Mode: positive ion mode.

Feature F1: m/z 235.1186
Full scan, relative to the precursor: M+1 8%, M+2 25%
110.0711|100% C5H8N3+ histidine immonium, 235.1185|69% C11H15N4O2+ (precursor), 70.0651|28% C4H8N+ pyrrolinium (proline/pyrrolidine immonium), 82.0523|14%, 162.1035|12%, 91.9277|9%, 130.9439|9%, 153.0677|8%
[M+H]+ of C11H14N4O2, probably Cyclo(his-pro), O=C1C(Cc2cnc[nH]2)N=C(O)C2CCCN12. Class: Carboxylic acids and derivatives. Estimated probability 0.84. Observed at 16.6 min. CE 50.
Candidates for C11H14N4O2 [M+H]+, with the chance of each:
0.84 Cyclo(his-pro), O=C1C(Cc2cnc[nH]2)N=C(O)C2CCCN12
0.16 other

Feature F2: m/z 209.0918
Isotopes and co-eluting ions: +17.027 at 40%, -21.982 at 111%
70.0650|100% C4H8N+, 84.0444|46% C4H6NO+, 181.0975|37% C9H13N2O2+ (CO lost), 84.0807|22% C5H10N+, 56.0497|11% C3H6N+
The ion is C10H13N2O3+. Estimated probability 0.99. Observed at 16.6 min. CE 50.
Candidates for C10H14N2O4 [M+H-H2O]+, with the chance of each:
0.29 PyroGlu-Pro, O=C1CCC(C(=O)N2CCCC2C(=O)O)N1
0.71 other

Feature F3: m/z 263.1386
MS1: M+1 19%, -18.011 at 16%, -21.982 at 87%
70.0650|100% C4H8N+, 86.0963|7% C5H12N+, 77.0215|3%, 133.8649|3%
Likely formula C14H18N2O3 ([M+H]+, ion C14H19N2O3+). Estimated probability 0.80. Observed at 16.6 min. CE 50.

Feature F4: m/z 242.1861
225.1588|100% C12H21N2O2+ (NH3 lost), 84.0806|80% C5H10N+, 86.0961|78% C5H12N+, 141.1024|62% C7H13N2O+, 85.0397|50% C3H5N2O+, 113.1072|48% C6H13N2+, 242.1866|45% C12H24N3O2+ (precursor), 112.0761|33% C6H10NO+, 197.1656|21%, 69.0698|19% C5H9+, 152.1447|18%, 113.0348|18% C4H5N2O2+, 225.1338|17%, 179.9152|15%, 63.9656|15%
Likely formula C12H23N3O2 ([M+H]+, ion C12H24N3O2+). Estimated probability 0.74. Observed at 16.6 min. CE 50.
Candidates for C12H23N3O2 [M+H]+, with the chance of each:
0.34 3-(4-aminobutyl)-6-(2-methylpropyl)piperazine-2,5-dione, CC(C)CC1NC(=O)C(CCCCN)NC1=O
0.12 3-(4-aminobutyl)-6-[(2S)-butan-2-yl]piperazine-2,5-dione, CCC(C)C1NC(=O)C(CCCCN)NC1=O (in silico)
0.54 other

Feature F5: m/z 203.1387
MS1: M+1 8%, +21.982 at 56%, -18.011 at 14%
86.0964|100% C5H12N+, 132.1015|30% C6H14NO2+ (C3H5NO lost), 84.0806|24% C5H10N+, 68.9415|18%
Likely formula C9H18N2O3 ([M+H]+, ion C9H19N2O3+). Class: Carboxylic acids and derivatives. Estimated probability 0.79. Observed at 16.6 min. CE 50.
Candidates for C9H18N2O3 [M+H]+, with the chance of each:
0.30 Ala-Ile, CCC(C)C(NC(=O)C(C)N)C(=O)O
0.11 Ala-Leu, CC(C)CC(NC(=O)C(C)N)C(=O)O
0.04 H-Beta-Ala-Leu-OH, CC(C)CC(NC(=O)CCN)C(=O)O
0.55 other

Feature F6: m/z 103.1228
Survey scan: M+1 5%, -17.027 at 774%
86.0963|100% C5H12N+ (NH3 lost), 69.0699|8%, 77.0388|4%, 56.0495|4%, 57.0530|3%
[M+H]+ of C5H14N2, probably Cadaverine, NCCCCCN. Estimated probability 0.86. Observed at 16.6 min. CE 50.
Candidates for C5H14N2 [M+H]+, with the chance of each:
0.86 Cadaverine, NCCCCCN
0.14 other

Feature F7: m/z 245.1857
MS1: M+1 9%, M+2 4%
86.0962|100% C5H12N+, 70.0650|13% C4H8N+, 69.0699|8% C5H9+, 120.0806|6% C8H10N+, 84.0806|6% C5H10N+, 98.0602|6% C5H8NO+, 181.0979|5%, 154.0733|4%, 125.0720|2%
Tentatively H-Leu-Ile-OH, CCC(C)C(NC(=O)C(N)CC(C)C)C(=O)O or a related isomer (C12H24N2O3, [M+H]+). Class: Carboxylic acids and derivatives. Estimated probability 0.57. Observed at 16.6 min. CE 50.

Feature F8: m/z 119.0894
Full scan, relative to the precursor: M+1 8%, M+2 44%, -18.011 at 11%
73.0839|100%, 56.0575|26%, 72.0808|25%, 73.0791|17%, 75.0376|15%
Losses from the precursor: CH2O2 to 73.0839. Observed at 16.6 min. CE 50.

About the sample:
Source: Escherichia coli
MS platform: Thermo Orbitrap Exploris 240
Sample metadata: strain: clinical isolate; time: 2 h; treatment: untreated growth control; material: culture supernatant; sample source: E coli bacteria medium supernatant; timepoint: 2h
Study: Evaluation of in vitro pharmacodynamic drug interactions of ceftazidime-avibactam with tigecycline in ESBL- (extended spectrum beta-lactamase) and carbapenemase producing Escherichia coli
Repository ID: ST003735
